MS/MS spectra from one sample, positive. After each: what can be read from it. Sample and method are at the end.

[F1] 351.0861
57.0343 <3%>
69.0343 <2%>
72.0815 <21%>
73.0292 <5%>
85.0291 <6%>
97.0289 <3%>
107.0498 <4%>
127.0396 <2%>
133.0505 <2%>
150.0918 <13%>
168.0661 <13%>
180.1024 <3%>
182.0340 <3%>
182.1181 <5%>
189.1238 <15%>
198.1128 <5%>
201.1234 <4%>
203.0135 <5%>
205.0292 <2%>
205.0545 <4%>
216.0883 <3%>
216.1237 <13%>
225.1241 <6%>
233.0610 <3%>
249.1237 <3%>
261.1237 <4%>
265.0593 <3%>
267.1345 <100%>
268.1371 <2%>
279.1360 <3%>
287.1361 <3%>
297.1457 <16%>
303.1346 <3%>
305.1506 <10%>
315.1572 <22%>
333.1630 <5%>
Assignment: By mass alone: 168.0661 C8H10NO3+, 150.0918 C9H12NO+, 85.0291 C4H5O2+, 72.0815 C4H10N+. No confident formula. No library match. Retention 3.4 min.

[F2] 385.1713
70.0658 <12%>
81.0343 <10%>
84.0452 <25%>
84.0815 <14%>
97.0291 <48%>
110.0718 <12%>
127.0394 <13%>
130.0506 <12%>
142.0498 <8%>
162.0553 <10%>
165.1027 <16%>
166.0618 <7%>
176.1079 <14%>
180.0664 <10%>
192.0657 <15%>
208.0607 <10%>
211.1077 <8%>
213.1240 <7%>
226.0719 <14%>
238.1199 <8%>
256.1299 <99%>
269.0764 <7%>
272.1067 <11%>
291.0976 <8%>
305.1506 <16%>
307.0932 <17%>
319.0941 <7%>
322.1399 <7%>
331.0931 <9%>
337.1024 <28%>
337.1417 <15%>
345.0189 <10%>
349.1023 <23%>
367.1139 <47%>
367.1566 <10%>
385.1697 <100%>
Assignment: Precursor loses C5H7NO3 to 256.1299. By mass alone: 165.1027 C9H13N2O+, 130.0506 C5H8NO3+, 127.0394 C6H7O3+, 110.0718 C5H8N3+, 97.0291 C5H5O2+, 84.0815 C5H10N+, 84.0452 C4H6NO+, 81.0343 C5H5O+, 70.0658 C4H8N+. No confident formula. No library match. Retention 3.4 min.

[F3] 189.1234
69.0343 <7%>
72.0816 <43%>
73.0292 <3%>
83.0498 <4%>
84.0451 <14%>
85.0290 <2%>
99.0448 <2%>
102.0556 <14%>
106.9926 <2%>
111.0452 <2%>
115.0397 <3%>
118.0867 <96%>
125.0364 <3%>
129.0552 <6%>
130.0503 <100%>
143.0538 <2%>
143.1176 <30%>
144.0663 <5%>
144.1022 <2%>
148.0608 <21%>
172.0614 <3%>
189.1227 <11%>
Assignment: Ion C8H17N2O3+, likely [M+H]+ of C8H16N2O3; structure open. Confidence 0.73. Retention 3.4 min.
Annotated peaks: 69.0343 C4H5O+; 72.0816 C4H10N+; 84.0451 C4H6NO+; 102.0556 C4H8NO2+ loss of C4H9NO; 118.0867 C5H12NO2+ loss of C3H5NO; 129.0552 C6H9O3+ loss of C2H8N2; 130.0503 C5H8NO3+ loss of C3H9N; 143.1176 C7H15N2O+ loss of CH2O2; 144.0663 C6H10NO3+ loss of C2H7N; 189.1227 C8H17N2O3+ precursor

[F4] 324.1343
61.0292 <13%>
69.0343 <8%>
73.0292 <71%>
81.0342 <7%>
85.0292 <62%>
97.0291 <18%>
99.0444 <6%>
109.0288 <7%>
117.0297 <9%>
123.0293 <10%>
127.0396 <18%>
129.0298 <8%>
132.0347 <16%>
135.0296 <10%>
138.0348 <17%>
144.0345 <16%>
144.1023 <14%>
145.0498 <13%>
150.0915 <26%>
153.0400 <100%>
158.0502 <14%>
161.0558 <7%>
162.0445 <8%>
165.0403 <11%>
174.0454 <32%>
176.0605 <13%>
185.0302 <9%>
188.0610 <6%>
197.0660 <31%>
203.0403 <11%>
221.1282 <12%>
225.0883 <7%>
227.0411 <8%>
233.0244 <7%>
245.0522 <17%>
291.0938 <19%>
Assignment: By mass alone: 144.1023 C7H14NO2+, 127.0396 C6H7O3+, 109.0288 C6H5O2+, 99.0444 C5H7O2+, 97.0291 C5H5O2+, 85.0292 C4H5O2+, 81.0342 C5H5O+, 73.0292 C3H5O2+, 69.0343 C4H5O+, 61.0292 C2H5O2+. No confident formula. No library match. Retention 3.4 min.

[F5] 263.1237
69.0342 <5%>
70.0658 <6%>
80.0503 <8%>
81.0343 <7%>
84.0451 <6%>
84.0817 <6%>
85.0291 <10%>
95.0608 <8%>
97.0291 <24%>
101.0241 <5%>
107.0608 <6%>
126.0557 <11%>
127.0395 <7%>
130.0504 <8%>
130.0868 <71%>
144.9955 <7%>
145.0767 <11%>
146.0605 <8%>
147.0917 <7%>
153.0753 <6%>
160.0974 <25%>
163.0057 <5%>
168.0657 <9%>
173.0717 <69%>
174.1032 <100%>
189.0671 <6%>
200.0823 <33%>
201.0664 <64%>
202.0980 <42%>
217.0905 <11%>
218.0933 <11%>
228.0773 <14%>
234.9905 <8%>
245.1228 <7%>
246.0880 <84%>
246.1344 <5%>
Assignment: Best ion formula, uncertain: C10H19N2O6+. Another ion of the same compound would help confirm this. Much of the strong signal is not assigned to this ion. Retention 3.4 min.

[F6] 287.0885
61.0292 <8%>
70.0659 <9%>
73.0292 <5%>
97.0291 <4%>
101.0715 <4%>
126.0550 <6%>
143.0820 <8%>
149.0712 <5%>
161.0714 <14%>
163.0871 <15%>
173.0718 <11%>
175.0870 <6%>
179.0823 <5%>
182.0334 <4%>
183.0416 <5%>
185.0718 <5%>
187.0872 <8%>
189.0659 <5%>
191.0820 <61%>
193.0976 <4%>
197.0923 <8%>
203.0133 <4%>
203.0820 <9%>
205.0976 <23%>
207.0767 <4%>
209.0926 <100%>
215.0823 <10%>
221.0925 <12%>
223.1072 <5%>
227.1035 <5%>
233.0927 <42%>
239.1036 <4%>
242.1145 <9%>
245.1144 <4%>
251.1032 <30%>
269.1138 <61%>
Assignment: Probably not a sample metabolite as such: calcium adduct ion, CaC8H20N2O5Na+. Confidence 0.54. Retention 3.4 min.

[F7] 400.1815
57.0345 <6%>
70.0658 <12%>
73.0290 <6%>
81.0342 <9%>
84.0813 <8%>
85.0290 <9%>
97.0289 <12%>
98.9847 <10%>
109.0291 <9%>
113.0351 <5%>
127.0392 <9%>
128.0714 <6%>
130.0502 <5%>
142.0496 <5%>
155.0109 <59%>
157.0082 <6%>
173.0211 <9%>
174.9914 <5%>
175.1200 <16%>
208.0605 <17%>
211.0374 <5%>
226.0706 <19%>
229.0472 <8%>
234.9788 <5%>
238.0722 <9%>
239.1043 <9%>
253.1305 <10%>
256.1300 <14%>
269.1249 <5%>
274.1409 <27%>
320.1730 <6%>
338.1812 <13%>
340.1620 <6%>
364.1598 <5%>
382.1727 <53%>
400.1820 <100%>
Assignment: Precursor loses H2O to 382.1727. By mass alone: 130.0502 C5H8NO3+, 128.0714 C6H10NO2+, 127.0392 C6H7O3+, 113.0351 C4H5N2O2+, 109.0291 C6H5O2+, 97.0289 C5H5O2+, 85.0290 C4H5O2+, 84.0813 C5H10N+, 81.0342 C5H5O+, 73.0290 C3H5O2+, 70.0658 C4H8N+. No confident formula. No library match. Retention 3.4 min.

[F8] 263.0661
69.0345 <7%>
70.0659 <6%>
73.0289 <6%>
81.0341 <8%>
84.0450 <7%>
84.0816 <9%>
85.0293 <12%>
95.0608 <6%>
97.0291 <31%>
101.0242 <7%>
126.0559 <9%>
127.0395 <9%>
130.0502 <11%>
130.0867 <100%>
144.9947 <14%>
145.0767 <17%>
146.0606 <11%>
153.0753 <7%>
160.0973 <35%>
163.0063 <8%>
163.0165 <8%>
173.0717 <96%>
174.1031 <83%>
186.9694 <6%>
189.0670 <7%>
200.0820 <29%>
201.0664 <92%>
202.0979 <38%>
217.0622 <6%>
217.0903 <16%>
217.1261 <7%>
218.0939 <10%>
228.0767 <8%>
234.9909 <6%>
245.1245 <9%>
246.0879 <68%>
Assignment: By mass alone: 145.0767 C9H9N2+, 130.0502 C5H8NO3+, 127.0395 C6H7O3+, 126.0559 C6H8NO2+, 101.0242 C4H5O3+, 97.0291 C5H5O2+, 95.0608 C5H7N2+, 85.0293 C4H5O2+, 84.0816 C5H10N+, 84.0450 C4H6NO+, 81.0341 C5H5O+, 73.0289 C3H5O2+, 70.0659 C4H8N+. No confident formula. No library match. Retention 3.4 min.

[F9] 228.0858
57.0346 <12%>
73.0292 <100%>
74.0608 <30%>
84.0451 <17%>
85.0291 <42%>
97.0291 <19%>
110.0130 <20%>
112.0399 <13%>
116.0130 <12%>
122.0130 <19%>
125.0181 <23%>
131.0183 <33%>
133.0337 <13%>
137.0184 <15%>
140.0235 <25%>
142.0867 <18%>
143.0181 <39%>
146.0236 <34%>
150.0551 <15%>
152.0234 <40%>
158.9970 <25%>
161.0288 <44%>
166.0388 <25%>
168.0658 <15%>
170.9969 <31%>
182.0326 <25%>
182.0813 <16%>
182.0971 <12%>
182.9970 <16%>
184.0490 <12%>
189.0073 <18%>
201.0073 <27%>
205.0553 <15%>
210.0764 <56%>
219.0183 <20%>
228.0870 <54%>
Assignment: Ion C10H14NO5+, likely [M+H]+ of C10H13NO5; structure open. Retention 3.4 min.

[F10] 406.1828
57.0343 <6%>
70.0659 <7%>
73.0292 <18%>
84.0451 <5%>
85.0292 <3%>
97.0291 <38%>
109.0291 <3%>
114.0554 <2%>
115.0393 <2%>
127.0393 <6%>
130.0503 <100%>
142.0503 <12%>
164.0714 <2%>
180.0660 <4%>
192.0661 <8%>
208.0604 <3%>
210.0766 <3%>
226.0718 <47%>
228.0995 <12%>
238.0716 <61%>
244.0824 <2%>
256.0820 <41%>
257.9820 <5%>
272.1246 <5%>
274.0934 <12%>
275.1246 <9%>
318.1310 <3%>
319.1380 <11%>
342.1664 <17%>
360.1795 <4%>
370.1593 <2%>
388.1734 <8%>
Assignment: By mass alone: 142.0503 C6H8NO3+, 130.0503 C5H8NO3+, 127.0393 C6H7O3+, 97.0291 C5H5O2+, 84.0451 C4H6NO+, 73.0292 C3H5O2+, 70.0659 C4H8N+, 57.0343 C3H5O+. Ranked ion formulas (unconfirmed): C19H29NNaO7+ (score 0.21, explains 90%). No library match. Retention 3.4 min.

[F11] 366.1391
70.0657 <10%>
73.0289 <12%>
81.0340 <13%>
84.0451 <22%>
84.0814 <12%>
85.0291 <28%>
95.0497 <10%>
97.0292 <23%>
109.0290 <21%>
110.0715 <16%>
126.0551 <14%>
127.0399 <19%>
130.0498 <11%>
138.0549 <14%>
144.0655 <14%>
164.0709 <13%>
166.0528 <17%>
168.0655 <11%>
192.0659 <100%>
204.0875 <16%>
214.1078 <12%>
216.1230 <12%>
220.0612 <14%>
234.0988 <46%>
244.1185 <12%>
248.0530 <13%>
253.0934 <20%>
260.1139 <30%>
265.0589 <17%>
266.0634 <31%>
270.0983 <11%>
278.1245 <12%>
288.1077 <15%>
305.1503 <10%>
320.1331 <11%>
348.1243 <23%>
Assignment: Best ion formula, uncertain: C14H24NO10+. Confidence 0.68. Retention 3.4 min.
Annotated peaks: 70.0657 C4H8N+; 73.0289 C3H5O2+; 81.0340 C5H5O+; 84.0451 C4H6NO+; 84.0814 C5H10N+; 85.0291 C4H5O2+; 95.0497 C6H7O+; 97.0292 C5H5O2+; 109.0290 C6H5O2+; 126.0551 C6H8NO2+; 127.0399 C6H7O3+; 130.0498 C5H8NO3+; 138.0549 C7H8NO2+; 144.0655 C6H10NO3+; 164.0709 C9H10NO2+; 168.0655 C8H10NO3+; 192.0659 C10H10NO3+; 204.0875 C8H14NO5+; 214.1078 C10H16NO4+; 216.1230 C10H18NO4+; 220.0612 C11H10NO4+; 234.0988 C9H16NO6+; 244.1185 C11H18NO5+; 248.0530 C9H12O8+•; 253.0934 C9H17O8+; 260.1139 C11H18NO6+; 265.0589 C12H11NO6+•; 270.0983 C12H16NO6+ loss of C2H8O4; 278.1245 C11H20NO7+ loss of C3H4O3

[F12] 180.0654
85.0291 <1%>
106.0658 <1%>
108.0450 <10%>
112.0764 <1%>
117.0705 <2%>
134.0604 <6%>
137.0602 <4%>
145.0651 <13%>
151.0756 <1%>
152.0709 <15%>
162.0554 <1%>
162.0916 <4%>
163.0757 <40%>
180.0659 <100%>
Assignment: Best ion formula, uncertain: C9H10NO3+. Retention 3.4 min.

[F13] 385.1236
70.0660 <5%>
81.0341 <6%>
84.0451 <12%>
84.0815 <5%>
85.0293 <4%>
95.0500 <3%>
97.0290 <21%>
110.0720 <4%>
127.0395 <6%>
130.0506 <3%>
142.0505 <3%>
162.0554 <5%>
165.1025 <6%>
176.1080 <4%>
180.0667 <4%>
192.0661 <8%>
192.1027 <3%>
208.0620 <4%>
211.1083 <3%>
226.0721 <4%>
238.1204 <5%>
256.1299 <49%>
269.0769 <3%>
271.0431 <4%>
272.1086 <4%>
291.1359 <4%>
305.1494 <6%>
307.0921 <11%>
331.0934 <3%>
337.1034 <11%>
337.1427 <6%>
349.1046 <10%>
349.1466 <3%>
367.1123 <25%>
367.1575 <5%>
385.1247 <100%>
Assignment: Precursor loses 2 H2O to 349.1046. By mass alone: 142.0505 C6H8NO3+, 130.0506 C5H8NO3+, 127.0395 C6H7O3+, 110.0720 C5H8N3+, 97.0290 C5H5O2+, 95.0500 C6H7O+, 85.0293 C4H5O2+, 84.0815 C5H10N+, 84.0451 C4H6NO+, 81.0341 C5H5O+, 70.0660 C4H8N+. No confident formula. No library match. Retention 3.4 min.

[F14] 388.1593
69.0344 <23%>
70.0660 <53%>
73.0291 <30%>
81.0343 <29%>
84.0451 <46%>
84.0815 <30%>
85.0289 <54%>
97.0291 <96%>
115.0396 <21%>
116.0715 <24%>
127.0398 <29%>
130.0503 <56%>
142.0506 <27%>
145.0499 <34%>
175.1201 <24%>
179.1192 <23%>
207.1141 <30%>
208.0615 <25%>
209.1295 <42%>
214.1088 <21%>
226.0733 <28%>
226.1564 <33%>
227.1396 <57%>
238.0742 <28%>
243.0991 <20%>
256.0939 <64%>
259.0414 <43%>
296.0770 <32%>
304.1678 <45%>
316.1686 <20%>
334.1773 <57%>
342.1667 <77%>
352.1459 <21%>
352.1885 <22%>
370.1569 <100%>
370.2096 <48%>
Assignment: By mass alone: 142.0506 C6H8NO3+, 130.0503 C5H8NO3+, 127.0398 C6H7O3+, 116.0715 C5H10NO2+, 115.0396 C5H7O3+, 97.0291 C5H5O2+, 85.0289 C4H5O2+, 84.0815 C5H10N+, 84.0451 C4H6NO+, 81.0343 C5H5O+, 73.0291 C3H5O2+, 70.0660 C4H8N+, 69.0344 C4H5O+. No confident formula. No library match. Retention 3.4 min.

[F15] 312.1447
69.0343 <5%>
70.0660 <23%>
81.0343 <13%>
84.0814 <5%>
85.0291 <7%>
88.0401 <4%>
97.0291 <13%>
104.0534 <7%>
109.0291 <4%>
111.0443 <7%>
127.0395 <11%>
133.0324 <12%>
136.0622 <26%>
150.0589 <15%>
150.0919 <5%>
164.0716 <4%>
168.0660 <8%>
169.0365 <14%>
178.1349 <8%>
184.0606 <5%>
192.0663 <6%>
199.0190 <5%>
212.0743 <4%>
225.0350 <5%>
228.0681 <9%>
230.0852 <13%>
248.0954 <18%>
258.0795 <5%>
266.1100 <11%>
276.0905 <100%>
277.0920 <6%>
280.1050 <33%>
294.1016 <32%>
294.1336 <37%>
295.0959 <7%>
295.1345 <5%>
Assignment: By mass alone: 168.0660 C8H10NO3+, 150.0919 C9H12NO+, 136.0622 C5H6N5+, 127.0395 C6H7O3+, 111.0443 C6H7O2+, 97.0291 C5H5O2+, 85.0291 C4H5O2+, 81.0343 C5H5O+, 70.0660 C4H8N+. No confident formula. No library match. Retention 3.4 min.

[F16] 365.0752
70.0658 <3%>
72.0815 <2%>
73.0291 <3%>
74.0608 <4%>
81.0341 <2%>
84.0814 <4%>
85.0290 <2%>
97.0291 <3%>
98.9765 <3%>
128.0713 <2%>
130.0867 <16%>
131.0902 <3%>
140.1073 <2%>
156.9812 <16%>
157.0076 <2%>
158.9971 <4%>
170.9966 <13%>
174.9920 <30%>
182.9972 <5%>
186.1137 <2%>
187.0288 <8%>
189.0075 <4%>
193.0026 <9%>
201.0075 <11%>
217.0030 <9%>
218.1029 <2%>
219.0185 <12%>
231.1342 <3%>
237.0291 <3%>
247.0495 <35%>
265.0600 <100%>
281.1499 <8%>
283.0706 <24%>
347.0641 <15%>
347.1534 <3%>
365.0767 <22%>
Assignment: Precursor loses C6H10O4 to 219.0185. By mass alone: 130.0867 C6H12NO2+. No confident formula. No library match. Retention 3.4 min.

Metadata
Source given for the study: cereal vinegar sediment (food)
Instrument: Q Exactive HF-X
Extract: 80% methanol
Method: positive mode, HSS T3, Q Exactive HF-X
Material: cereal vinegar sediment
Study: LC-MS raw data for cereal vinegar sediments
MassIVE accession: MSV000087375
